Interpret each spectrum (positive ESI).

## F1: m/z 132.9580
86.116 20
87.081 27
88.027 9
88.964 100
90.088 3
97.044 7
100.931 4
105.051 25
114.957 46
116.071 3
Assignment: Reads as inorganic or metal-containing ion. This scan alone may not settle the call. It comes off at 6.7 min.

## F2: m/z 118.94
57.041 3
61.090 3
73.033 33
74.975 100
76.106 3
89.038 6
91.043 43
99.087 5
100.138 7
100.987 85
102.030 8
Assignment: Reads as inorganic or metal-containing ion. This scan alone may not settle the call. It comes off at 6.7 min.

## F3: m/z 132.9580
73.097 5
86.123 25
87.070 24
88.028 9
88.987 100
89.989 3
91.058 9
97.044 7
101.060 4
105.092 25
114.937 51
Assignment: Reads as inorganic or metal-containing ion. This scan alone may not settle the call. It comes off at 6.7 min.

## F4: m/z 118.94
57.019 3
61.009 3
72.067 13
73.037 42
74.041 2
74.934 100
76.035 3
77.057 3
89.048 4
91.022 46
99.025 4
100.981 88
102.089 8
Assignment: Reads as inorganic or metal-containing ion. This scan alone may not settle the call. It comes off at 6.8 min.

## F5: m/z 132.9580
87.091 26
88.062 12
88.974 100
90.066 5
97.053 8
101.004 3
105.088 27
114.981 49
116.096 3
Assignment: Reads as inorganic or metal-containing ion. This scan alone may not settle the call. It comes off at 6.8 min.

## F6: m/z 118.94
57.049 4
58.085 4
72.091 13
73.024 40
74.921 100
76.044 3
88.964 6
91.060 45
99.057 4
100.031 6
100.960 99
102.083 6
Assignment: Reads as inorganic or metal-containing ion. It comes off at 6.8 min.

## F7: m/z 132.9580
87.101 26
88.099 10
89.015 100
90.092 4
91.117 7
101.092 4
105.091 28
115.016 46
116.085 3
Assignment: Reads as inorganic or metal-containing ion. This scan alone may not settle the call. It comes off at 6.8 min.

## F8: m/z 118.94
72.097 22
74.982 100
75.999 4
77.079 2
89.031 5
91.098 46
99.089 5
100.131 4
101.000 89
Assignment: Reads as inorganic or metal-containing ion. This scan alone may not settle the call. It comes off at 6.8 min.

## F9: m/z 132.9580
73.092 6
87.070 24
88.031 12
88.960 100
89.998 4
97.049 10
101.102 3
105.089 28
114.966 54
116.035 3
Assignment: Reads as inorganic or metal-containing ion. This scan alone may not settle the call. It comes off at 6.8 min.

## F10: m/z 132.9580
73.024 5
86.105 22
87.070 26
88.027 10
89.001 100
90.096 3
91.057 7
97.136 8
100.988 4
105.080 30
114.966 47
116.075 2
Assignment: Reads as inorganic or metal-containing ion. This scan alone may not settle the call. It comes off at 6.8 min.

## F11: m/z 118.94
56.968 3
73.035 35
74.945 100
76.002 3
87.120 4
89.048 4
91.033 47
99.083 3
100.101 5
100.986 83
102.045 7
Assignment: Reads as inorganic or metal-containing ion. This scan alone may not settle the call. It comes off at 6.8 min.

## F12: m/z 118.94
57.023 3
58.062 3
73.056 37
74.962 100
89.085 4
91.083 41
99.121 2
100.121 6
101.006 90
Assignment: Reads as inorganic or metal-containing ion. This scan alone may not settle the call. It comes off at 6.8 min.

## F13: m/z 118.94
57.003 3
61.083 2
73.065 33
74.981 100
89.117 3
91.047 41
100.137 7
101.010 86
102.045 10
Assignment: Reads as inorganic or metal-containing ion. This scan alone may not settle the call. It comes off at 6.9 min.

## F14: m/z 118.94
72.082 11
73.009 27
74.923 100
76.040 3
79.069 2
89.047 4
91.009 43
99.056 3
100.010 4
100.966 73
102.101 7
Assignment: Reads as inorganic or metal-containing ion. It comes off at 6.9 min.

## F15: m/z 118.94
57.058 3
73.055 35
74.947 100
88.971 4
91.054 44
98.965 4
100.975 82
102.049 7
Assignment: Reads as inorganic or metal-containing ion. This scan alone may not settle the call. It comes off at 6.9 min.

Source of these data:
Species: Homo sapiens
Mass spectrometer: LTQ Orbitrap Velos (Thermo Scientific)
Preparation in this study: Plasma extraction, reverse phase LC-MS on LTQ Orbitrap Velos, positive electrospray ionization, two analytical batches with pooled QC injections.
Run details: material: maternal plasma
Study: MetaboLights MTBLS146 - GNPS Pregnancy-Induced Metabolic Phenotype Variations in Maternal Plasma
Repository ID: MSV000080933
